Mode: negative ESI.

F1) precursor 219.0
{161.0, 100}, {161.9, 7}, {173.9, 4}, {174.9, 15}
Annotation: Tentative composition C8H5Cl2O3-. The call may need more than this one scan. (p = 0.56). Retention 80.1 min. Collision energy 35.

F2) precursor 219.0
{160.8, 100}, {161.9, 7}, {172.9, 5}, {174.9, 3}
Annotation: Tentative composition C8H5Cl2O3-. The call may need more than this one scan. Retention 23.3 min. Collision energy 35.

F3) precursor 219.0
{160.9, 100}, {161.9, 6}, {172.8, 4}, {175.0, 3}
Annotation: Tentative composition C8H5Cl2O3-. The call may need more than this one scan. Retention 15.9 min. Collision energy 35.

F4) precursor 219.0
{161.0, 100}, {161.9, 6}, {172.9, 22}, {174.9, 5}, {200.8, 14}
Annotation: Tentative composition C8H5Cl2O3-. The call may need more than this one scan. Retention 0.9 min. Collision energy 35.

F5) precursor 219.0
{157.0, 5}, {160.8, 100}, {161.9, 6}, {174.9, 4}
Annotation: Tentative composition C8H5Cl2O3-. The call may need more than this one scan. Retention 9.6 min. Collision energy 35.

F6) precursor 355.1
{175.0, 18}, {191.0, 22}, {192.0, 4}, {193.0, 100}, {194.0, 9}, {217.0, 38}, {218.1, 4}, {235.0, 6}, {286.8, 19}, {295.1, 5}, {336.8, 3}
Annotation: Tentative composition C16H19O9-. The call may need more than this one scan. Retention 21.0 min. Collision energy 35.

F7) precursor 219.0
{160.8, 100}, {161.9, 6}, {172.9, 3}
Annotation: Tentative composition C8H5Cl2O3-. The call may need more than this one scan. Retention 11.5 min. Collision energy 35.

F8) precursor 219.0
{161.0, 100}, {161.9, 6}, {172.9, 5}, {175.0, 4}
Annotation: Tentative composition C8H5Cl2O3-. The call may need more than this one scan. Retention 4.4 min. Collision energy 35.

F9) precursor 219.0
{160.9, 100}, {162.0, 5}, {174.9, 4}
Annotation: Tentative composition C8H5Cl2O3-. The call may need more than this one scan. Retention 15.5 min. Collision energy 35.

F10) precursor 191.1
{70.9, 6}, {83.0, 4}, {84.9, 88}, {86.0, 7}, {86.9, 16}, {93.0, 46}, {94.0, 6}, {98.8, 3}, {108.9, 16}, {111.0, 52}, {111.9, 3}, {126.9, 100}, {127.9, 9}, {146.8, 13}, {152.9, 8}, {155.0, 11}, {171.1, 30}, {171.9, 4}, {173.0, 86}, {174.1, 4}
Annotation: Tentative composition C7H11O6-. The call may need more than this one scan. Retention 20.4 min. Collision energy 35.

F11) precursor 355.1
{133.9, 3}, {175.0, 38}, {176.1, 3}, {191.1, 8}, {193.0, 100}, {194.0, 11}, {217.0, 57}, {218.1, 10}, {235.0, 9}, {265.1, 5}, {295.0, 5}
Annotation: Tentative composition C16H19O9-. The call may need more than this one scan. Retention 22.2 min. Collision energy 35.

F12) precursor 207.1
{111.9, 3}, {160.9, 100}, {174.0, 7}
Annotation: Tentative composition C7H11O7-. The call may need more than this one scan. Retention 8.4 min. Collision energy 35.

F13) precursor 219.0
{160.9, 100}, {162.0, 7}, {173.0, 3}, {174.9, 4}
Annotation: Tentative composition C8H5Cl2O3-. The call may need more than this one scan. Retention 30.5 min. Collision energy 35.

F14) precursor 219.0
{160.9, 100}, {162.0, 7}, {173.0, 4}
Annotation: Tentative composition C8H5Cl2O3-. The call may need more than this one scan. Retention 24.4 min. Collision energy 35.

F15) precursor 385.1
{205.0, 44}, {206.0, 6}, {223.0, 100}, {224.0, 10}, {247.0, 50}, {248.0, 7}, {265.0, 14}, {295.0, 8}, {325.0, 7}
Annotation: Tentative composition C17H21O10-. The call may need more than this one scan. Retention 22.4 min. Collision energy 35.

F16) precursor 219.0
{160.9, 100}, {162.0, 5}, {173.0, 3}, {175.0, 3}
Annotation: Tentative composition C8H5Cl2O3-. The call may need more than this one scan. Retention 22.8 min. Collision energy 35.

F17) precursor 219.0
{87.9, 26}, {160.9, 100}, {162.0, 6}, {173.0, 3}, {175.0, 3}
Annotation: Tentative composition C8H5Cl2O3-. The call may need more than this one scan. Retention 12.2 min. Collision energy 35.

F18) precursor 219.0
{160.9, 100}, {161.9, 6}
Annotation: Tentative composition C8H5Cl2O3-. The call may need more than this one scan. Retention 31.6 min. Collision energy 35.

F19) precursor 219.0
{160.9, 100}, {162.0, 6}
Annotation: Tentative composition C8H5Cl2O3-. The call may need more than this one scan. Retention 17.0 min. Collision energy 35.

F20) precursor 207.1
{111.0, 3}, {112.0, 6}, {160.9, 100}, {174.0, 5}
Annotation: Tentative composition C7H11O7-. The call may need more than this one scan. Retention 9.9 min. Collision energy 35.

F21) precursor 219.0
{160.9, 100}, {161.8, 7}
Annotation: Tentative composition C8H5Cl2O3-. The call may need more than this one scan. Retention 35.4 min. Collision energy 35.

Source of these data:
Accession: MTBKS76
